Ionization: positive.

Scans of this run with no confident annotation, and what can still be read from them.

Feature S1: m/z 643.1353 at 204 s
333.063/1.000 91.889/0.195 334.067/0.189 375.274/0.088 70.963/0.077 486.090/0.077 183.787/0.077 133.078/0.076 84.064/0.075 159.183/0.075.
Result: [2M+Na]+ of C12H14N4O4S; best candidate, uncertain: Sulfadimethoxine, COc1cc(NS(=O)(=O)c2ccc(N)cc2)nc(OC)n1. Another ion of the same compound would help confirm this. Confidence 0.64.
Peak formulas, by exact mass: 486.090 = C21H20N5O5S2+ (loss of C3H8N3NaO3)

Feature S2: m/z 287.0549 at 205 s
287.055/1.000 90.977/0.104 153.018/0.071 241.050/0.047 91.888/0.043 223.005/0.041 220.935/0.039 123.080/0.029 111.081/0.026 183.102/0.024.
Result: Best ion formula, uncertain: C15H11O6+.

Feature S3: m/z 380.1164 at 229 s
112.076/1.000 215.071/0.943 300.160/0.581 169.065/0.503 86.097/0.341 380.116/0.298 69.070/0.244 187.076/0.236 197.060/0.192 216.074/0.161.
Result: Ion C18H22NO6S+, likely [M+H]+ of C18H21NO6S; structure open. Confidence 0.71.
Chance of each structure for C18H21NO6S [M+H]+: O=C(C=CC=CC=Cc1ccc(OS(=O)(=O)O)c(O)c1)N1CCCCC1 (in silico) 5%; O=C(C=CC=CC=Cc1ccc(O)c(OS(=O)(=O)O)c1)N1CCCCC1 (in silico) 5%; other 90%
Peak formulas, by exact mass: 69.070 = C5H9+; 86.097 = C5H12N+; 112.076 = C6H10NO+; 169.065 = C12H9O+; 187.076 = C12H11O2+ (loss of C6H11NO4S); 197.060 = C13H9O2+ (loss of C5H13NO4S); 215.071 = C13H11O3+ (loss of C5H11NO3S); 300.160 = C18H22NO3+ (loss of SO3); 380.116 = C18H22NO6S+ (precursor)
